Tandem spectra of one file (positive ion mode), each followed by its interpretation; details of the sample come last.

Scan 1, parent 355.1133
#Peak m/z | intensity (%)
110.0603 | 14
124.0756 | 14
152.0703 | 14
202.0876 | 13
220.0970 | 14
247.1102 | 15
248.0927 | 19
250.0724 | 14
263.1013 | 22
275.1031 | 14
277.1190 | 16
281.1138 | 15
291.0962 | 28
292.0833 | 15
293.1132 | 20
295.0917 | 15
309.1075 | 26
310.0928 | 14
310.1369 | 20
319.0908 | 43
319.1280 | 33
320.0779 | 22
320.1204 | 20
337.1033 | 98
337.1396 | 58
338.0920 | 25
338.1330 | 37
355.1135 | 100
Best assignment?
Likely formula C15H18N2O8 ([M+H]+, ion C15H19N2O8+). Elutes at 74 s.
Peak formulas, by exact mass: m/z 355.1135 C15H19N2O8+ (precursor); m/z 337.1033 C15H17N2O7+ loss of H2O; m/z 310.0928 C14H16NO7+ loss of CH3NO; m/z 309.1075 C14H17N2O6+ loss of CH2O2; m/z 295.0917 C13H15N2O6+ loss of C2H4O2; m/z 293.1132 C14H17N2O5+ loss of CH2O3; m/z 281.1138 C13H17N2O5+ loss of C2H2O3; m/z 277.1190 C14H17N2O4+ loss of CH2O4; m/z 275.1031 C14H15N2O4+ loss of CH4O4; m/z 248.0927 C13H14NO4+; m/z 220.0970 C12H14NO3+; m/z 152.0703 C8H10NO2+; m/z 124.0756 C7H10NO+; m/z 110.0603 C6H8NO+

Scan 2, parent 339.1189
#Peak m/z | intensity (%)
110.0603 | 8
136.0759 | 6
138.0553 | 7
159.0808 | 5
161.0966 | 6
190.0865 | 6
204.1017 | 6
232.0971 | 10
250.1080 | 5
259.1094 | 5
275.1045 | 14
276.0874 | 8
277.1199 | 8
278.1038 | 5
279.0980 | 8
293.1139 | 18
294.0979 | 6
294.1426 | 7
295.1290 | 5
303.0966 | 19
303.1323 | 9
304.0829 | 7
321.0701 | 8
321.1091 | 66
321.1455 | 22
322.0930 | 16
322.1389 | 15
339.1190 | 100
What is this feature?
Likely formula C15H18N2O7 ([M+H]+, ion C15H19N2O7+). Elutes at 74 s.
Peak formulas, by exact mass: m/z 339.1190 C15H19N2O7+ (precursor); m/z 322.0930 C15H16NO7+ loss of NH3; m/z 321.1091 C15H17N2O6+ loss of H2O; m/z 295.1290 C14H19N2O5+ loss of CO2; m/z 294.0979 C14H16NO6+ loss of CH3NO; m/z 293.1139 C14H17N2O5+ loss of CH2O2; m/z 279.0980 C13H15N2O5+ loss of C2H4O2; m/z 276.0874 C14H14NO5+ loss of CH5NO2; m/z 250.1080 C13H16NO4+ loss of C2H3NO3; m/z 232.0971 C13H14NO3+; m/z 204.1017 C12H14NO2+; m/z 190.0865 C11H12NO2+; m/z 161.0966 C11H13O+; m/z 159.0808 C11H11O+; m/z 138.0553 C7H8NO2+; m/z 136.0759 C8H10NO+; m/z 110.0603 C6H8NO+

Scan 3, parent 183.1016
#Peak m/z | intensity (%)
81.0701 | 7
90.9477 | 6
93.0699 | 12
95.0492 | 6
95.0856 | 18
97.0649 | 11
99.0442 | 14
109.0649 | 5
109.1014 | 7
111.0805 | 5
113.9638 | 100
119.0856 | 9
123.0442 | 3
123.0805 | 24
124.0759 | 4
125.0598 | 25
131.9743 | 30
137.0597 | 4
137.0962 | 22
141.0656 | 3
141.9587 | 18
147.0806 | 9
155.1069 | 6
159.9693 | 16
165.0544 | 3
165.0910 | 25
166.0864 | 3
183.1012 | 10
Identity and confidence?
Likely formula C10H14O3 ([M+H]+, ion C10H15O3+). Much of the strong signal is not assigned to this ion. Elutes at 75 s.

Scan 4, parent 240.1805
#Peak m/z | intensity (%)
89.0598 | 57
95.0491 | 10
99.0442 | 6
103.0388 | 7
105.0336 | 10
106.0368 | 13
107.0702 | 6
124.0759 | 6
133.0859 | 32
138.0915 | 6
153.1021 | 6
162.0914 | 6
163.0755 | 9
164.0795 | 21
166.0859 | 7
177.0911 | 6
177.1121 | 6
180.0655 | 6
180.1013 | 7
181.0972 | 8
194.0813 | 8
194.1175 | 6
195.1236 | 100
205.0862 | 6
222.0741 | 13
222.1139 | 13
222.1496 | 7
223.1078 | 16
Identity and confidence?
Likely formula C10H22O5 ([M+NH4]+, ion C10H26NO5+). A better scan would help confirm this. Elutes at 76 s.
Peak formulas, by exact mass: m/z 195.1236 C8H19O5+ loss of C2H7N; m/z 177.1121 C8H17O4+ loss of C2H9NO; m/z 107.0702 C4H11O3+; m/z 103.0388 C4H7O3+; m/z 99.0442 C5H7O2+; m/z 95.0491 C6H7O+; m/z 89.0598 C4H9O2+

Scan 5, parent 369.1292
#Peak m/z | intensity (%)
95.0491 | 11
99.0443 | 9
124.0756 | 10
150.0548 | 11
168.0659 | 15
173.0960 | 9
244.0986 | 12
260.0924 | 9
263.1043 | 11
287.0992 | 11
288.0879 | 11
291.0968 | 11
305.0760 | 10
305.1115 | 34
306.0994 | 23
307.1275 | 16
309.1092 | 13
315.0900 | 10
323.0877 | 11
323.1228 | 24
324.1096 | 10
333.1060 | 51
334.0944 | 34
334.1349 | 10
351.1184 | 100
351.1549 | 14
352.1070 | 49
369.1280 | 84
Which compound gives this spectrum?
Composition C16H21N2O8+; not identified further. A better scan would help confirm this. Elutes at 78 s.

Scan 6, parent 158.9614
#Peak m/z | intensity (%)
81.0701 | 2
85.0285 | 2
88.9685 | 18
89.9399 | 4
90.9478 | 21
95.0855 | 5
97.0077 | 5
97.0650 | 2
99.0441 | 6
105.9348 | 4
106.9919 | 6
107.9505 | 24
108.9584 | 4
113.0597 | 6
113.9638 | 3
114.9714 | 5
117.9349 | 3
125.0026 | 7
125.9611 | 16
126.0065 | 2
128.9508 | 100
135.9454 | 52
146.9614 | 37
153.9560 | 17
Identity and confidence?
Reads as inorganic or metal-containing ion. Elutes at 79 s.

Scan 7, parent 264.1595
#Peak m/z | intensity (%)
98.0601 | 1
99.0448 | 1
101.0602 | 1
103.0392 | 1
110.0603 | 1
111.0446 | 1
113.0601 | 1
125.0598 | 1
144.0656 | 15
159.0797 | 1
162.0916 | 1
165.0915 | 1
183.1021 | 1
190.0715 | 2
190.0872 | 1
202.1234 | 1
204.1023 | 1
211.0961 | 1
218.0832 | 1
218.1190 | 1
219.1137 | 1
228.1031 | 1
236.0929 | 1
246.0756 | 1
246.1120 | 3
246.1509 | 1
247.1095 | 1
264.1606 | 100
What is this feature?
Tentative composition C15H22NO3+. Elutes at 79 s.
Peak formulas, by exact mass: m/z 264.1606 C15H22NO3+ (precursor); m/z 204.1023 C12H14NO2+ loss of C3H8O; m/z 202.1234 C13H16NO+ loss of C2H6O2; m/z 190.0872 C11H12NO2+ loss of C4H10O; m/z 183.1021 C10H15O3+ loss of C5H7N; m/z 165.0915 C10H13O2+ loss of C5H9NO; m/z 144.0656 C6H10NO3+; m/z 125.0598 C7H9O2+; m/z 113.0601 C6H9O2+; m/z 111.0446 C6H7O2+; m/z 103.0392 C4H7O3+; m/z 101.0602 C5H9O2+; m/z 99.0448 C5H7O2+

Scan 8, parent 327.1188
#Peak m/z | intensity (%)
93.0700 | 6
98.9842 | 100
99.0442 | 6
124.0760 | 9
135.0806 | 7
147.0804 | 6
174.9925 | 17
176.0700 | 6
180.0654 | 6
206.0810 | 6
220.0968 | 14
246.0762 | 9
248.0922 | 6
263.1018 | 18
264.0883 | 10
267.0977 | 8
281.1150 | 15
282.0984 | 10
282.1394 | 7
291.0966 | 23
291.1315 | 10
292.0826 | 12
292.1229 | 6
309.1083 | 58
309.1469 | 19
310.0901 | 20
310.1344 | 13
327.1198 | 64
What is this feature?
Composition C14H19N2O7+; not identified further. Elutes at 80 s.

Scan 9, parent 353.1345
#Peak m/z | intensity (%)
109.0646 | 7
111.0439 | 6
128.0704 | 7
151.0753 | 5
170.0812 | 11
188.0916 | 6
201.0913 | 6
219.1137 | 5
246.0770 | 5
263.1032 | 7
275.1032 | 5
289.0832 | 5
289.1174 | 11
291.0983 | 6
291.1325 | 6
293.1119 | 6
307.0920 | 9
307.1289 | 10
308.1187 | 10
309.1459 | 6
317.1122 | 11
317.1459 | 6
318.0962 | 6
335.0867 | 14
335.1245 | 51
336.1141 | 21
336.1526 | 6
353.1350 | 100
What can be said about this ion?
Tentative composition C16H21N2O7+. Elutes at 80 s.
Peak formulas, by exact mass: m/z 353.1350 C16H21N2O7+ (precursor); m/z 335.1245 C16H19N2O6+ loss of H2O; m/z 307.1289 C15H19N2O5+ loss of CH2O2; m/z 307.0920 C14H15N2O6+ loss of C2H6O; m/z 291.0983 C14H15N2O5+ loss of C2H6O2; m/z 275.1032 C14H15N2O4+ loss of C2H6O3; m/z 263.1032 C13H15N2O4+ loss of C3H6O3; m/z 246.0770 C13H12NO4+; m/z 219.1137 C12H15N2O2+; m/z 201.0913 C13H13O2+; m/z 188.0916 C8H14NO4+; m/z 170.0812 C8H12NO3+; m/z 151.0753 C9H11O2+; m/z 128.0704 C6H10NO2+; m/z 111.0439 C6H7O2+; m/z 109.0646 C7H9O+

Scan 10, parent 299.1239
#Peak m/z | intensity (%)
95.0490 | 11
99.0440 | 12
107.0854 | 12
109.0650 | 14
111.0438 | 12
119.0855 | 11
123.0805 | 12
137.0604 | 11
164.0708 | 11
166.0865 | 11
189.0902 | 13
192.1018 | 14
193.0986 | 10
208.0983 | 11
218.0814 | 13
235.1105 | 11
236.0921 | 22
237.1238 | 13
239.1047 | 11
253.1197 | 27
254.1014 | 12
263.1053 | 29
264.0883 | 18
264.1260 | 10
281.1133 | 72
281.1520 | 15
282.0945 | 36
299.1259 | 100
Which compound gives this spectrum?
Losses from the precursor: H2O to 281.1133, CH3NO to 254.1014, CH2O2 to 253.1197. Low-mass fragments fit 166.0865 C9H12NO2+, 123.0805 C8H11O+, 119.0855 C9H11+, 111.0438 C6H7O2+, 109.0650 C7H9O+, 107.0854 C8H11+, 99.0440 C5H7O2+, 95.0490 C6H7O+. Elutes at 80 s.

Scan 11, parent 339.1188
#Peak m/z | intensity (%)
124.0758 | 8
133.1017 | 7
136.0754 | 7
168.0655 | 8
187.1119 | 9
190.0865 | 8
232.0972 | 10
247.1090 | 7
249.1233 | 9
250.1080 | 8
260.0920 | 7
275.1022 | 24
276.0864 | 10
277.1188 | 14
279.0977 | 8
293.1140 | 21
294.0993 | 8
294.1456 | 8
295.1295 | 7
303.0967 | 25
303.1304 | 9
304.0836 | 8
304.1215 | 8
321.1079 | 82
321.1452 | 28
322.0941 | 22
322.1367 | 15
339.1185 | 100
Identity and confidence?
Likely formula C15H18N2O7 ([M+H]+, ion C15H19N2O7+). Elutes at 80 s.
Peak formulas, by exact mass: m/z 339.1185 C15H19N2O7+ (precursor); m/z 321.1079 C15H17N2O6+ loss of H2O; m/z 303.0967 C15H15N2O5+ loss of 2 H2O; m/z 295.1295 C14H19N2O5+ loss of CO2; m/z 293.1140 C14H17N2O5+ loss of CH2O2; m/z 279.0977 C13H15N2O5+ loss of C2H4O2; m/z 277.1188 C14H17N2O4+ loss of CH2O3; m/z 276.0864 C14H14NO5+ loss of CH5NO2; m/z 275.1022 C14H15N2O4+ loss of CH2O2 + H2O; m/z 260.0920 C14H14NO4+ loss of CH5NO3; m/z 250.1080 C13H16NO4+ loss of C2H3NO3; m/z 249.1233 C13H17N2O3+ loss of C2H2O4; m/z 232.0972 C13H14NO3+; m/z 190.0865 C11H12NO2+; m/z 187.1119 C13H15O+; m/z 168.0655 C8H10NO3+; m/z 136.0754 C8H10NO+; m/z 133.1017 C10H13+; m/z 124.0758 C7H10NO+

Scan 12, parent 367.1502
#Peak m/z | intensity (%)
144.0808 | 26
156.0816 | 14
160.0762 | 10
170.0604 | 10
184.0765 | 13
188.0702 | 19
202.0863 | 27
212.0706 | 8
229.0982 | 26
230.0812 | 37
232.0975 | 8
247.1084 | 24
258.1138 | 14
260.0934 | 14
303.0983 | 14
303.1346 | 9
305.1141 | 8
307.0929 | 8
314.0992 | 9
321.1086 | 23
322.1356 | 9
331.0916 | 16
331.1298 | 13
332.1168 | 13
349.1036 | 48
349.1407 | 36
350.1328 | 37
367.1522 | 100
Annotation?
Likely formula C17H22N2O7 ([M+H]+, ion C17H23N2O7+). Elutes at 81 s.
Peak formulas, by exact mass: m/z 367.1522 C17H23N2O7+ (precursor); m/z 349.1407 C17H21N2O6+ loss of H2O; m/z 331.1298 C17H19N2O5+ loss of 2 H2O; m/z 321.1086 C15H17N2O6+ loss of C2H6O; m/z 307.0929 C14H15N2O6+ loss of C3H8O; m/z 305.1141 C15H17N2O5+ loss of C2H6O2; m/z 303.1346 C16H19N2O4+ loss of CH2O2 + H2O; m/z 303.0983 C15H15N2O5+ loss of C2H8O2; m/z 247.1084 C13H15N2O3+; m/z 232.0975 C13H14NO3+; m/z 230.0812 C13H12NO3+; m/z 229.0982 C13H13N2O2+; m/z 202.0863 C12H12NO2+; m/z 188.0702 C11H10NO2+; m/z 184.0765 C12H10NO+; m/z 170.0604 C11H8NO+; m/z 160.0762 C10H10NO+; m/z 156.0816 C11H10N+; m/z 144.0808 C10H10N+

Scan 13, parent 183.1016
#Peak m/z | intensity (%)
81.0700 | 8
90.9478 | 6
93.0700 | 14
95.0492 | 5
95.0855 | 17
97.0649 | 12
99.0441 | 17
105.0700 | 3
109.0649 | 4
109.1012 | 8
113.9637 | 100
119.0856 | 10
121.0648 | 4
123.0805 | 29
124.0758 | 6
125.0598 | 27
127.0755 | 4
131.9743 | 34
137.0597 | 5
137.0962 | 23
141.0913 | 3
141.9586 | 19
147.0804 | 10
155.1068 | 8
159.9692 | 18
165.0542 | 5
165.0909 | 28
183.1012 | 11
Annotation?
Likely formula C10H14O3 ([M+H]+, ion C10H15O3+). Elutes at 82 s.

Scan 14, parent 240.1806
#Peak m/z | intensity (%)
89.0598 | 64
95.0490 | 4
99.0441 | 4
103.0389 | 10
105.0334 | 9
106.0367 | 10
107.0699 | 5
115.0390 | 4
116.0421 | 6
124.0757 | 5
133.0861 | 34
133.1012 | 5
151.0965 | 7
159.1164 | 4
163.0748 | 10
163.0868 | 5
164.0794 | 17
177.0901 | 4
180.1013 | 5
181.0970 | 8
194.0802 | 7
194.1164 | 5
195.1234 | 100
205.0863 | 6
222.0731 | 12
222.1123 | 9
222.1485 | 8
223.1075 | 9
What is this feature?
Likely formula C10H22O5 ([M+NH4]+, ion C10H26NO5+). A better scan would help confirm this. Elutes at 83 s.
Peak formulas, by exact mass: m/z 195.1234 C8H19O5+ loss of C2H7N; m/z 151.0965 C6H15O4+ loss of C4H11NO; m/z 115.0390 C5H7O3+; m/z 107.0699 C4H11O3+; m/z 103.0389 C4H7O3+; m/z 99.0441 C5H7O2+; m/z 95.0490 C6H7O+; m/z 89.0598 C4H9O2+

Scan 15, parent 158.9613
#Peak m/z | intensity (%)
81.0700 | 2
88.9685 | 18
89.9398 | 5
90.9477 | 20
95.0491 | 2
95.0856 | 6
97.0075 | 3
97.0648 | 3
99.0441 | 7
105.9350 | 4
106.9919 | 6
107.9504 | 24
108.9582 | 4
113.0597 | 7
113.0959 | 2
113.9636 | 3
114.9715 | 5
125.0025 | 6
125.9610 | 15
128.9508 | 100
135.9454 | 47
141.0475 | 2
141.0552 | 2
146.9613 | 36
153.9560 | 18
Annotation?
Reads as inorganic or metal-containing ion. Elutes at 85 s.

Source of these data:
Source given for the study: environmental samples
Mass spectrometer: Q Exactive
Study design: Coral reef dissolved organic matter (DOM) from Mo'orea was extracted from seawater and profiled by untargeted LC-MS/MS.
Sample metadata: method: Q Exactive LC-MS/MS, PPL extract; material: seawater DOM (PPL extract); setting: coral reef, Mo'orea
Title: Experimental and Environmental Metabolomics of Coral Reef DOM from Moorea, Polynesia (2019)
